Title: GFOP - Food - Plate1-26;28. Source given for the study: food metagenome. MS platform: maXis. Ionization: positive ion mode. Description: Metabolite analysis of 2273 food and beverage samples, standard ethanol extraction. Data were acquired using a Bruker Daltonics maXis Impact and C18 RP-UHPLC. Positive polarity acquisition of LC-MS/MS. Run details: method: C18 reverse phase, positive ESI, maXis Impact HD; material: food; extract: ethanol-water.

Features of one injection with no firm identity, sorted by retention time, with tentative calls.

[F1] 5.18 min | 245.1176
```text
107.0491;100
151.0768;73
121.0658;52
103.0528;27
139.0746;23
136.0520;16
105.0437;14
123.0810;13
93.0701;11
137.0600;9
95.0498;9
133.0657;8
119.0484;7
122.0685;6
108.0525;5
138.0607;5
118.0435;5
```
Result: Low-mass fragments fit 137.0600 C8H9O2+, 123.0810 C8H11O+, 107.0491 C7H7O+, 93.0701 C7H9+. Formula: undetermined. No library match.

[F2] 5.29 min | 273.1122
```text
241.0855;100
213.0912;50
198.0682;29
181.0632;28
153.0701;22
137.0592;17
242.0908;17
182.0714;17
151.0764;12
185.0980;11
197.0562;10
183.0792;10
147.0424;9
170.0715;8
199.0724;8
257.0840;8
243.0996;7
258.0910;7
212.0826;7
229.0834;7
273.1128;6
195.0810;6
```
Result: Precursor loses CH4O to 241.0855, C2H4O2 to 213.0912. Likely formula C16H16O4 ([M+H]+, ion C16H17O4+). This scan alone may not settle the call. (p = 0.91).
Ranked candidates for C16H16O4 [M+H]+: COc1ccc(C=Cc2ccc(OC)c(O)c2)cc1O 0.09; 3,3'-dimethoxystilbene-4,4'-diol, COc1cc(C=Cc2ccc(O)c(OC)c2)ccc1O 0.07; other 0.84

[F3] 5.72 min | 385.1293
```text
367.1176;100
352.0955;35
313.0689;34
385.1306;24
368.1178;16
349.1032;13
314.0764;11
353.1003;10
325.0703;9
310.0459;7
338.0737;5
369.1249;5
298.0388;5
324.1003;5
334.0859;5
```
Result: Precursor loses H2O to 367.1176. Fragments: 367.1176 C21H19O6+, 325.0703 C18H13O6+. Likely formula C21H20O7 ([M+H]+, ion C21H21O7+).

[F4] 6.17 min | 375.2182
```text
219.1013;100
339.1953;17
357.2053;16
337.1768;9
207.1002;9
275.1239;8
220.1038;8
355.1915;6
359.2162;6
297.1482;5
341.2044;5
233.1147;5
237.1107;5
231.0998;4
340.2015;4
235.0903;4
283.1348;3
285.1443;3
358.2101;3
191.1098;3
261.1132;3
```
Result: Likely formula C22H30O5 ([M+H]+, ion C22H31O5+). This scan alone may not settle the call. (p = 0.81).
Ranked candidates for C22H30O5 [M+H]+: C=C(C)C1CCC(C)(O)C2Oc3cc(CCCCC)c(C(=O)O)c(O)c3C12 0.13; CCCCCc1cc2c(c(O)c1C(=O)O)C1C=C(C)CCC1(O)C(C)(C)O2 0.07; Cannabielsoic acid B, C=C(C)C1CCC(C)(O)C2Oc3c(C(=O)O)c(CCCCC)cc(O)c3C12 0.05; other 0.75

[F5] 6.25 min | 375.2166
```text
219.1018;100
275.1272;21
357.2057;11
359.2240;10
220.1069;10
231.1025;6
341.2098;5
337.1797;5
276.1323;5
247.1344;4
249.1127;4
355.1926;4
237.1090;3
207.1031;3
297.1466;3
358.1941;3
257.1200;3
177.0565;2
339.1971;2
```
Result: Precursor loses H2O to 357.2057. Fragments: 275.1272 C16H19O4+, 219.1018 C13H15O3+. Likely formula C22H30O5 ([M+H]+, ion C22H31O5+). (p = 0.86).
Ranked candidates for C22H30O5 [M+H]+: C=C(C)C1CCC(C)(O)C2Oc3cc(CCCCC)c(C(=O)O)c(O)c3C12 0.15; CCCCCc1cc2c(c(O)c1C(=O)O)C1C=C(C)CCC1(O)C(C)(C)O2 0.09; Cannabielsoic acid B, C=C(C)C1CCC(C)(O)C2Oc3c(C(=O)O)c(CCCCC)cc(O)c3C12 0.06; other 0.70

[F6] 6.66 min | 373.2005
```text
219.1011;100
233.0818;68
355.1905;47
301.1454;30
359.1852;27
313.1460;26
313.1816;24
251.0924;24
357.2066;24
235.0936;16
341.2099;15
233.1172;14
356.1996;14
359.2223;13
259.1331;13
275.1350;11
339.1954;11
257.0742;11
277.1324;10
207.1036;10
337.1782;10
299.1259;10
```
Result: Precursor loses H2O to 355.1905. Fragment formulas: 359.1852 C21H27O5+, 355.1905 C22H27O4+, 233.1172 C14H17O3+, 219.1011 C13H15O3+. The ion is C22H29O5+.

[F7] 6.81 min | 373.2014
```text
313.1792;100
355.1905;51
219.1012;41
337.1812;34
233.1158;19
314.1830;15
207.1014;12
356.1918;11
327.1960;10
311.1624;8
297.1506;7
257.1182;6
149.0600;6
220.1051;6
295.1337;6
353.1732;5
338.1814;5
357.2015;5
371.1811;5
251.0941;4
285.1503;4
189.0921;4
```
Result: Precursor loses H2O to 355.1905, CH2O2 to 327.1960, C2H4O2 to 313.1792. Peaks explained: 355.1905 C22H27O4+, 313.1792 C20H25O3+, 219.1012 C13H15O3+. Likely formula C22H28O5 ([M+H]+, ion C22H29O5+). (p = 0.82).
Ranked candidates for C22H28O5 [M+H]+: CCCCCc1cc2c(c(O)c1C(=O)O)C1C=C(C)C(=O)CC1C(C)(C)O2 (in silico) 0.08; CCCC(=O)Cc1cc2c(c(O)c1C(=O)O)C1C=C(C)CCC1C(C)(C)O2 0.04; CCCCCc1cc2c(c(O)c1C(=O)O)C1CC(C=O)=CCC1C(C)(C)O2 (in silico) 0.03; other 0.85

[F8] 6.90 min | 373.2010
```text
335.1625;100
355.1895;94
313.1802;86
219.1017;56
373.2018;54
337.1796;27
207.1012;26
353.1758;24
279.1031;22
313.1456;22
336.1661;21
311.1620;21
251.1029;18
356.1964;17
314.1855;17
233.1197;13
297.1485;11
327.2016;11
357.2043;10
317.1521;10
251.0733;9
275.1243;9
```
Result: Precursor loses H2O to 355.1895, 2 H2O to 337.1796, C2H4O2 to 313.1802. Fragments: 355.1895 C22H27O4+, 337.1796 C22H25O3+, 313.1802 C20H25O3+, 297.1485 C19H21O3+, 219.1017 C13H15O3+, 207.1012 C12H15O3+. The ion is C22H29O5+. (p = 0.99)

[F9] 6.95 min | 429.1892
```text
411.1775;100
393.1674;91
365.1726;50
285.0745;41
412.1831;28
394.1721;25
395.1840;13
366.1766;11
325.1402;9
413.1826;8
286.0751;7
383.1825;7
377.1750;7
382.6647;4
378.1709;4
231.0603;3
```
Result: Precursor loses H2O to 411.1775, 2 H2O to 393.1674, CH2O2 + H2O to 365.1726. Formula: undetermined. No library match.

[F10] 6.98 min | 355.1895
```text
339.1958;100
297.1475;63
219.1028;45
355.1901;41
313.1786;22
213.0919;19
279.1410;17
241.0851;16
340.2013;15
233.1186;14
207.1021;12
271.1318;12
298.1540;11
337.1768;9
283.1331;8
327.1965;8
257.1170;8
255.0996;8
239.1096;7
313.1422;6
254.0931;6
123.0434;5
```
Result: Precursor loses C2H2O to 313.1786. The ion is C22H27O4+. This scan alone may not settle the call.

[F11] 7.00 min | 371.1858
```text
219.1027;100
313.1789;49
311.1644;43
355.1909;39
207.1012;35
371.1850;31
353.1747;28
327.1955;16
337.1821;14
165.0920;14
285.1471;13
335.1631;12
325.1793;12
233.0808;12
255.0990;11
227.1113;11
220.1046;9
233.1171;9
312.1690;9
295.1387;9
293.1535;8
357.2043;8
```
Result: Precursor loses H2O to 353.1747, 2 H2O to 335.1631, CO2 to 327.1955, C2H4O2 to 311.1644. Fragments: 313.1789 C20H25O3+, 311.1644 C20H23O3+, 207.1012 C12H15O3+. The ion is C22H27O5+. (p = 0.99)

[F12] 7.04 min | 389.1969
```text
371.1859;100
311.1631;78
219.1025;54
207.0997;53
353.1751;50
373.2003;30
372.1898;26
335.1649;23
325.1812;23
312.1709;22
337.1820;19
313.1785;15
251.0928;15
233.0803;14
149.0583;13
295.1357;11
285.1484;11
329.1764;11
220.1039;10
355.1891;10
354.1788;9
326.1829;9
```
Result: Precursor loses H2O to 371.1859, 2 H2O to 353.1751, 3 H2O to 335.1649, CH2O2 + H2O to 325.1812. Peaks explained: 371.1859 C22H27O5+, 353.1751 C22H25O4+, 335.1649 C22H23O3+, 311.1631 C20H23O3+. Ion formula probably C22H29O6+. (p = 0.88)

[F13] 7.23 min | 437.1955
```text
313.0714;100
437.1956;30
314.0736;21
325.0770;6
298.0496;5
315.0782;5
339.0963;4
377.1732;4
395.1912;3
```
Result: Tentative formulas, best first: C26H29O6+ (score 0.49, explains 44%). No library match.

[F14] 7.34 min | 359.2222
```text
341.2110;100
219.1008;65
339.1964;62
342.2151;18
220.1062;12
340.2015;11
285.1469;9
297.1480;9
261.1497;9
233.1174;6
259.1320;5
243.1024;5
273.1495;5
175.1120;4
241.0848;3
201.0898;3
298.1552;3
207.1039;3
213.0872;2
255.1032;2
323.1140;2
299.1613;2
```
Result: Precursor loses H2O to 341.2110. Assigned ions: 341.2110 C22H29O3+, 297.1480 C19H21O3+, 219.1008 C13H15O3+. Tentatively Cannabidiolic acid, C=C(C)C1CCC(C)=CC1c1c(O)cc(CCCCC)c(C(=O)O)c1O or a related isomer (C22H30O4, [M+H]+). Likely class: Benzene and substituted derivatives. (p = 0.68).
Ranked candidates for C22H30O4 [M+H]+: Cannabidiolic acid, C=C(C)C1CCC(C)=CC1c1c(O)cc(CCCCC)c(C(=O)O)c1O 0.24; delta(9)-Tetrahydrocannabinolic acid, CCCCCc1cc2c(c(O)c1C(=O)O)C1C=C(C)CCC1C(C)(C)O2 0.16; Cannabichromenic acid, CCCCCc1cc2c(c(O)c1C(=O)O)C=CC(C)(CCC=C(C)C)O2 0.15; C=C(C)C1CCC(C)=CC1c1cc(O)c(CCCCC)c(C(=O)O)c1O 0.05; CCCCCc1cc2c(c(O)c1C(=O)O)C1C3C(CCC3(C)O2)C1(C)C 0.03; other 0.37

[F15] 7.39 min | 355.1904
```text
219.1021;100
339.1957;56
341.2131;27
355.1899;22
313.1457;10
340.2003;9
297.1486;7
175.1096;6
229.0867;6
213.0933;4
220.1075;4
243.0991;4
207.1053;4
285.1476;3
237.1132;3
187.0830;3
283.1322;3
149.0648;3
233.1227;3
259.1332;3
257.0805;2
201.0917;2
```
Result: Ion formula probably C22H27O4+. (p = 0.84)

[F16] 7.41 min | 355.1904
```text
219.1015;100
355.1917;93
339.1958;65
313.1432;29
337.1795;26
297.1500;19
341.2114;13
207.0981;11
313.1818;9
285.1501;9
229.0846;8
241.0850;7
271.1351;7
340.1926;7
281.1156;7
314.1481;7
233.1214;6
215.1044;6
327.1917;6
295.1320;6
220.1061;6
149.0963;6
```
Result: Precursor loses H2O to 337.1795, C3H6 to 313.1432. Low-mass fragments fit 149.0963 C10H13O+. Formula: undetermined. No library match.

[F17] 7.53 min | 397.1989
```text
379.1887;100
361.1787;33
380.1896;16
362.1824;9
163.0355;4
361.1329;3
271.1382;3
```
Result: Precursor loses H2O to 379.1887. Tentative formulas, best first: C17H34O8P+ (score 0.90, explains 62%). If right, neutral C17H33O8P, [M+H]+. Assuming C17H34O8P+: assigned ions: 379.1887 C17H32O7P+, 361.1787 C17H30O6P+. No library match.

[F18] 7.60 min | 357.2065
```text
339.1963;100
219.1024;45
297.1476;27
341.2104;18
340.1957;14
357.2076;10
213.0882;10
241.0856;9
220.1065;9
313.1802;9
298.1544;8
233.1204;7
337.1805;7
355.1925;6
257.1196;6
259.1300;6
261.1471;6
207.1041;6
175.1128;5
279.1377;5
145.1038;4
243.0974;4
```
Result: Precursor loses H2O to 339.1963. Main product ions: 339.1963 C22H27O3+, 297.1476 C19H21O3+. Likely formula C22H28O4 ([M+H]+, ion C22H29O4+). (p = 0.85).
Ranked candidates for C22H28O4 [M+H]+: C=C(C)C1CCC(C)=CC1c1c(O)cc(C=CCCC)c(C(=O)O)c1O 0.06; CCCCCc1cc2c(c(O)c1C(=O)O)C1=C3C(CCC3(C)O2)C1(C)C 0.06; CCCCCc1cc2c(c(O)c1C(=O)O)C1=C(CCC(C)=C1)C(C)(C)O2 0.05; CC#CCCCC1(C)C=Cc2c(cc(CCCCC)c(C(=O)O)c2O)O1 0.04; other 0.79

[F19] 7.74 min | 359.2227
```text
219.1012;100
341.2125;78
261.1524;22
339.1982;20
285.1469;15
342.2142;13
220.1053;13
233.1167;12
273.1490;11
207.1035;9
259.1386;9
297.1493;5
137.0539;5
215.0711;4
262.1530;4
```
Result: Precursor loses H2O to 341.2125. Main product ions: 297.1493 C19H21O3+, 273.1490 C17H21O3+, 233.1167 C14H17O3+, 219.1012 C13H15O3+. Tentatively Cannabidiolic acid, C=C(C)C1CCC(C)=CC1c1c(O)cc(CCCCC)c(C(=O)O)c1O or a related isomer (C22H30O4, [M+H]+).

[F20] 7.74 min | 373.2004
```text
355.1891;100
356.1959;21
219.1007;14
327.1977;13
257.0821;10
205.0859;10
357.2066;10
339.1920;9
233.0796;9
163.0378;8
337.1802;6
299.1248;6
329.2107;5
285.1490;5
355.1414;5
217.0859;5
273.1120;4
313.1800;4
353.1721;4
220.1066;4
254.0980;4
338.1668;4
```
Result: Precursor loses H2O to 355.1891. Fragments: 355.1891 C22H27O4+, 337.1802 C22H25O3+, 329.2107 C21H29O3+, 285.1490 C18H21O3+, 219.1007 C13H15O3+, 205.0859 C12H13O3+. Likely formula C22H28O5 ([M+H]+, ion C22H29O5+). (p = 0.76).
Ranked candidates for C22H28O5 [M+H]+: Dihydrocostatolide, CCCc1cc(=O)oc2c3c(c4c(c12)OC(C)(C)CC4)OC(C)C(C)C3O 0.23; CCCOc1cc(O)c2c(c1)C=CCCCC(=O)C=CC(C)C(C)OC2=O 0.05; other 0.72

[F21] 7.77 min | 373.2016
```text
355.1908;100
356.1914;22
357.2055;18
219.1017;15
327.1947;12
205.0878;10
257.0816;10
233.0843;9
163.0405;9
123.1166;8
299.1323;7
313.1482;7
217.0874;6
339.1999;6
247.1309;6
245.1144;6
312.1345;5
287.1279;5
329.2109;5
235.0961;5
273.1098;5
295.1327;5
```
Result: Precursor loses H2O to 355.1908, CH2O2 to 327.1947. Fragments: 355.1908 C22H27O4+, 327.1947 C21H27O3+, 219.1017 C13H15O3+. Likely formula C22H28O5 ([M+H]+, ion C22H29O5+). (p = 0.73).
Ranked candidates for C22H28O5 [M+H]+: Dihydrocostatolide, CCCc1cc(=O)oc2c3c(c4c(c12)OC(C)(C)CC4)OC(C)C(C)C3O 0.23; CCCOc1cc(O)c2c(c1)C=CCCCC(=O)C=CC(C)C(C)OC2=O 0.05; other 0.72

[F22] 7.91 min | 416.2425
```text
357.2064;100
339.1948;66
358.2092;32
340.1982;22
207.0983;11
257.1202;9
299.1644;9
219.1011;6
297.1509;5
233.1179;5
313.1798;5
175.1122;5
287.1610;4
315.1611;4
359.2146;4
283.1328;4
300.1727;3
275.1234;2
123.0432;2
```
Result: Peaks explained: 357.2064 C22H29O4+, 339.1948 C22H27O3+. Likely formula C24H30O5 ([M+NH4]+, ion C24H34NO5+). (p = 0.78)
